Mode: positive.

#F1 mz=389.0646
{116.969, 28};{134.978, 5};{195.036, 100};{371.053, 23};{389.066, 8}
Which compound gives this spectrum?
Possibly a dimer of the ion at 195.036. Candidate ion formulas, none certain: C14H17N2O9S+ (78% of fragment height). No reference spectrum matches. Observed at 8.8 min.

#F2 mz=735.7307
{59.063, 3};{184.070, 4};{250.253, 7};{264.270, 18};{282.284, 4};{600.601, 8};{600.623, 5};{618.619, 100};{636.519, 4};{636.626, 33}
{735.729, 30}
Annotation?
A weak lead: Cer 47:2;O2, C47H91NO3, [M+NH4]+. Observed at 8.8 min.
Peak formulas, by exact mass: 735.729: C47H95N2O3+ precursor | 636.626: C41H82NO3+ | 618.619: C41H80NO2+ | 264.270: C18H34N+ | 250.253: C17H32N+

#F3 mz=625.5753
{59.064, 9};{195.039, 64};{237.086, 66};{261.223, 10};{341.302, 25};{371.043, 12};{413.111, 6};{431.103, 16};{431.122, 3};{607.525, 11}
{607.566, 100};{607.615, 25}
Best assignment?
Tentative composition C39H77O5+. Observed at 8.9 min.

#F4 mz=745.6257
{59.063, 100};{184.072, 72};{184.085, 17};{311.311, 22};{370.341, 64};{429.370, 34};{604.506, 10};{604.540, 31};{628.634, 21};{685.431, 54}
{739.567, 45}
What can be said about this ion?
Tentative composition C42H86N2O6P+. This scan alone may not settle the call. Observed at 9.0 min.

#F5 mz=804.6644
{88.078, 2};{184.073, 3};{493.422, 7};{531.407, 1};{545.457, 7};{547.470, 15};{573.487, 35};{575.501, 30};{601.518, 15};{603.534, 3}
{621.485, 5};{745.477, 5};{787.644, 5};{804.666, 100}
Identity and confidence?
Neutral losses: NH3 to 787.644. Formula: undetermined. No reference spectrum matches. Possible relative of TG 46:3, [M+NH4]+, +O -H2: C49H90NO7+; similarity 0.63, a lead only. Observed at 9.1 min.

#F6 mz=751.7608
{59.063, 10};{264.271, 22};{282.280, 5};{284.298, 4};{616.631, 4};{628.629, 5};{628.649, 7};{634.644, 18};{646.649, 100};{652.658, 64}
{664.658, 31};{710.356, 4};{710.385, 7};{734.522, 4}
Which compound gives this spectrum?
Candidate ion formulas, none certain: C48H99N2O3+ (38% of fragment height). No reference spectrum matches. Observed at 9.2 min.

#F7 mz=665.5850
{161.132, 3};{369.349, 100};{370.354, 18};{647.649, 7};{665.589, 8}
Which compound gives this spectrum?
Tentative composition C45H77O3+. This scan alone may not settle the call. Observed at 9.3 min.

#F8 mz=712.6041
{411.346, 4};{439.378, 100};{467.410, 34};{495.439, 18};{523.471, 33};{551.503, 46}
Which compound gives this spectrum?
Candidate ion formulas, none certain: C42H82NO7+ (100% of fragment height). If right, neutral C42H81NO7, [M+H]+. If C42H82NO7+: peaks explained: 551.503 C35H67O4+, 523.471 C33H63O4+, 495.439 C31H59O4+, 467.410 C29H55O4+, 439.378 C27H51O4+. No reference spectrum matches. Observed at 9.5 min.

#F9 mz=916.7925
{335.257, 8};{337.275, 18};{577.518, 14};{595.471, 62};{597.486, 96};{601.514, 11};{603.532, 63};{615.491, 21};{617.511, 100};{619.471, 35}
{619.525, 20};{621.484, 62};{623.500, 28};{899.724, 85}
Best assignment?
The ion is C57H106NO7+. Observed at 9.7 min.

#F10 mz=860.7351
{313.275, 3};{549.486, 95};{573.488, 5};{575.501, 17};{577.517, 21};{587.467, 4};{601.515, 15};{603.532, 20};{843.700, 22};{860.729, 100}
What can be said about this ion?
Formula: undetermined. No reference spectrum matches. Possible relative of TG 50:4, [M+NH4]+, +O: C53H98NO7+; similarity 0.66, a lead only. Observed at 9.7 min.

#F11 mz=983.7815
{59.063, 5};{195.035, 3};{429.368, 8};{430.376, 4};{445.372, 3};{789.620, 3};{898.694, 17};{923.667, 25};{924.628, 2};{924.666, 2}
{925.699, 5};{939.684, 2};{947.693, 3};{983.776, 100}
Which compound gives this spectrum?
The ion is C63H103N2O6+. Another ion of the same compound would help confirm this. Observed at 9.9 min.
Peak formulas, by exact mass: 983.776: C63H103N2O6+ precursor | 925.699: C59H93N2O6+ | 898.694: C58H92NO6+ | 789.620: C50H81N2O5+ | 445.372: C32H47N+• | 429.368: C24H49N2O4+

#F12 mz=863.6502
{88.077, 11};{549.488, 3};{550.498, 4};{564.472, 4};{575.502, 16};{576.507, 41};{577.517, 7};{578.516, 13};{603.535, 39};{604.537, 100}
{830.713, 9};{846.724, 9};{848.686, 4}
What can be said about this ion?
Tentative composition C53H92KO6+. Observed at 9.9 min.
Peak formulas, by exact mass: 604.537: C41H73K+• | 603.535: C39H71O4+ | 578.516: C39H71K+• | 577.517: C37H69O4+ | 576.507: C39H69K+• | 575.502: C37H67O4+

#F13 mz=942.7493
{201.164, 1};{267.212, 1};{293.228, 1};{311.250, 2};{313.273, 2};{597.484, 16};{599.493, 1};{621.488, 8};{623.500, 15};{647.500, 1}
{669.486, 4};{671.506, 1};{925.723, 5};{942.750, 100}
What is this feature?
The ion is C61H100NO6+. Observed at 9.9 min.

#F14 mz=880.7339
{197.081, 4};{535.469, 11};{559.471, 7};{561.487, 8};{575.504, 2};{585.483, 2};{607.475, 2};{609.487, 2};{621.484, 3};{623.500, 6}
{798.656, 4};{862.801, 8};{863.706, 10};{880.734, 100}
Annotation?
The ion is C56H98NO6+. Observed at 10.0 min.

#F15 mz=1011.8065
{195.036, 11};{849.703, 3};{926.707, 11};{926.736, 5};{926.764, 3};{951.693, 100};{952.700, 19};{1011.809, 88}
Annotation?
Tentative composition C65H107N2O6+. Another ion of the same compound would help confirm this. Much of the strong signal is not assigned to this ion. Observed at 10.1 min.

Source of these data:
Source: Homo sapiens
Study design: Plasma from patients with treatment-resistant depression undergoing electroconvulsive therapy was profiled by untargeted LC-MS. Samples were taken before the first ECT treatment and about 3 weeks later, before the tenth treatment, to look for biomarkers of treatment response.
Material: blood plasma
Clinical group: treatment-resistant depression
Treatment: electroconvulsive therapy
Method: QTOF positive mode
Time: about 3 weeks, before tenth ECT
Dataset: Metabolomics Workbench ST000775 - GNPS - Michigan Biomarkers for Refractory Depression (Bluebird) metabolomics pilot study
